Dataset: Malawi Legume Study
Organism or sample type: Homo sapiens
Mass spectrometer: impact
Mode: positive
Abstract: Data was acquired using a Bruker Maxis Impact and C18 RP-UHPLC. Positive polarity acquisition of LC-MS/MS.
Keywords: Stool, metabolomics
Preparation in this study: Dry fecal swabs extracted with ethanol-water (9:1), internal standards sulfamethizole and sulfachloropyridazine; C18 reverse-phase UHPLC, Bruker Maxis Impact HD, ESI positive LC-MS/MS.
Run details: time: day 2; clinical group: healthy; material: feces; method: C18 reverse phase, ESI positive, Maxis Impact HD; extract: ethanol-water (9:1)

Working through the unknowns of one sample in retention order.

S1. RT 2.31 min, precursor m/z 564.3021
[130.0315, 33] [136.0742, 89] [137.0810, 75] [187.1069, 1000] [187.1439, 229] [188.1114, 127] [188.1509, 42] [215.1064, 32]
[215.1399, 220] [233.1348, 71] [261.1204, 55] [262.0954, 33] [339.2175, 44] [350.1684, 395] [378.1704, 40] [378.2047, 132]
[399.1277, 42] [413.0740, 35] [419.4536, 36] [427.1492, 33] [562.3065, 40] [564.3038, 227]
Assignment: Tentative composition C27H42N5O8+. (p = 0.53).
Fragment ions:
- 564.3038 = precursor
- 378.2047 = C21H30O6+•
- 350.1684 = C12H24N5O7+
- 261.1204 = C9H17N4O5+
- 215.1399 = C10H19N2O3+
- 188.1509 = C7H18N5O+
- 187.1439 = C9H19N2O2+
- 137.0810 = C5H13O4+

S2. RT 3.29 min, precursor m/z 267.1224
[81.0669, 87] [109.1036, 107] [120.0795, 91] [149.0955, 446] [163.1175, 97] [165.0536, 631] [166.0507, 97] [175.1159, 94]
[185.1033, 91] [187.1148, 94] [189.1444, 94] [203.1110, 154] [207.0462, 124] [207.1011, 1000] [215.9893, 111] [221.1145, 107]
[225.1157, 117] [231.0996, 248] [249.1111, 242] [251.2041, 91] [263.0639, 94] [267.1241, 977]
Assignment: Ion formula C14H19O5+; adduct and structure open.

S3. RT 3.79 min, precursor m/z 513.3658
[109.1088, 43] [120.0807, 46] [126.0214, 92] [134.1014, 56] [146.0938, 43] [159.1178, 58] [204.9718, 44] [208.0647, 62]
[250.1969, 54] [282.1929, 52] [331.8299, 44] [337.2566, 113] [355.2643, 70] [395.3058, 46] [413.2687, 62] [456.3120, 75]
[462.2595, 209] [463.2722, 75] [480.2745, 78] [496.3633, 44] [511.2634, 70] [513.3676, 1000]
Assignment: Fragments with one fitting formula: 120.0807 C8H10N+. Possible markers: 120.0807 (phenylalanine immonium).

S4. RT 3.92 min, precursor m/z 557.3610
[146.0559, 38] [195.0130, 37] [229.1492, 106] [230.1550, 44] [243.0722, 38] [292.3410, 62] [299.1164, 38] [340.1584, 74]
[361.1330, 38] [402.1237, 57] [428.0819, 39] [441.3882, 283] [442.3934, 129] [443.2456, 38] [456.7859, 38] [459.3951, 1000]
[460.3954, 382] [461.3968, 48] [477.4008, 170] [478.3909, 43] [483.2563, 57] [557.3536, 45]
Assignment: Tentative composition C29H53N2O6S+. (p = 0.56).
Fragment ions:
- 478.3909 = C29H52NO4+ (HNO2S lost)
- 459.3951 = C29H51N2O2+ (H2O4S lost)
- 441.3882 = C26H53N2OS+
- 340.1584 = C17H26NO4S+

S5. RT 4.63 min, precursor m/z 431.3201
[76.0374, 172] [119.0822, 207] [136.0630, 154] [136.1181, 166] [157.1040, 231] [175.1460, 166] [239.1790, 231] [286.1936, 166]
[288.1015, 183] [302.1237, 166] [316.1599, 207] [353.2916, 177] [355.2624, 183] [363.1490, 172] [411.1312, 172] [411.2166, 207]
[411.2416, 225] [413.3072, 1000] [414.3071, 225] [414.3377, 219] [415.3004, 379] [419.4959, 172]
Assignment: No annotation.

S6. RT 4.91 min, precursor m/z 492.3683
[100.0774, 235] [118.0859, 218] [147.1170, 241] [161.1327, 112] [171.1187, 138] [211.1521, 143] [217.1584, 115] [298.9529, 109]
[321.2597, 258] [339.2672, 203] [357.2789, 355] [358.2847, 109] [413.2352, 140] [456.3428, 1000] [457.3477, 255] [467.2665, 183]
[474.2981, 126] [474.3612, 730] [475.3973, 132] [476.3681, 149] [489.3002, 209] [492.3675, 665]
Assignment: Ion formula C29H50NO5+; adduct and structure open.

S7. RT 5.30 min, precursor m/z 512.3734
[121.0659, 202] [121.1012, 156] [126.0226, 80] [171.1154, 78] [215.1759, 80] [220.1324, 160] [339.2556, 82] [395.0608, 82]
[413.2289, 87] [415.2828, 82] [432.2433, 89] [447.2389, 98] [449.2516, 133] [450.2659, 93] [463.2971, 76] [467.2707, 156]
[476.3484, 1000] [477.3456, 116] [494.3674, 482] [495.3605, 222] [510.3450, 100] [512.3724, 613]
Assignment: Tentative composition C32H50NO4+.

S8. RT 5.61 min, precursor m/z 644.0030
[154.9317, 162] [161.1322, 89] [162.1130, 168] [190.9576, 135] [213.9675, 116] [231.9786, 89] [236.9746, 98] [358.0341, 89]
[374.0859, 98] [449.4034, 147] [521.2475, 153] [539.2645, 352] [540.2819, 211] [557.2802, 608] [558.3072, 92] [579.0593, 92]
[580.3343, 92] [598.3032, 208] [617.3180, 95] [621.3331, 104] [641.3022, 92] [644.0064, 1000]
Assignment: Fragments with one fitting formula: 162.1130 C7H16NO3+, 161.1322 C12H17+.

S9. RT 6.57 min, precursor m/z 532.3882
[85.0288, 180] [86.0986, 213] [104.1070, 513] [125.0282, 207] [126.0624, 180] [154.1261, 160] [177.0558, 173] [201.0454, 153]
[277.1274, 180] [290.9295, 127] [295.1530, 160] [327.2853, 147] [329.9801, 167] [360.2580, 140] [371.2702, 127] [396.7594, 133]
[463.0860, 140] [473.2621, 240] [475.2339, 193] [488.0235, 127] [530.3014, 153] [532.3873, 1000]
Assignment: Fragments with one fitting formula: 104.1070 C5H14NO+, 85.0288 C4H5O2+. Possible markers: 104.1070 (choline).

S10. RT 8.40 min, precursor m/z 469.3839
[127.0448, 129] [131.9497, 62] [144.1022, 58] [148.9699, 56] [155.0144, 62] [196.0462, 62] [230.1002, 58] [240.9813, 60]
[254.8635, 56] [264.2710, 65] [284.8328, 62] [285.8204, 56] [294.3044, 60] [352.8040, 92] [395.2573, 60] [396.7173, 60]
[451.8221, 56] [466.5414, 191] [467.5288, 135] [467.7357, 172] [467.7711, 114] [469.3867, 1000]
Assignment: Fragments with one fitting formula: 144.1022 C7H14NO2+.

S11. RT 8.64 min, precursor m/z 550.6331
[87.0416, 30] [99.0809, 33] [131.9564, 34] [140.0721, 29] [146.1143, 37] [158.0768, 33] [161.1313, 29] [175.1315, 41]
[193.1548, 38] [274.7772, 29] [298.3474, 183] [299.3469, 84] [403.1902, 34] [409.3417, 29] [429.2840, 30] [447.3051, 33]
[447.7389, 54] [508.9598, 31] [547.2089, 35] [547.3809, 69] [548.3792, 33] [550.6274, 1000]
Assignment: Fragments with one fitting formula: 99.0809 C6H11O+.

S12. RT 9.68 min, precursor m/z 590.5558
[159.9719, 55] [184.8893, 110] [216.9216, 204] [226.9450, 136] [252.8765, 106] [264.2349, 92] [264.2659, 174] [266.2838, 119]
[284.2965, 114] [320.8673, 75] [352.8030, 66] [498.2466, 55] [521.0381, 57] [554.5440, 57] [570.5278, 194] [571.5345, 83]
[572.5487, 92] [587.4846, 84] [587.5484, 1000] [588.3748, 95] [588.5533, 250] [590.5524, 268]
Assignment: Reads as inorganic or metal-containing ion. (p = 0.65)
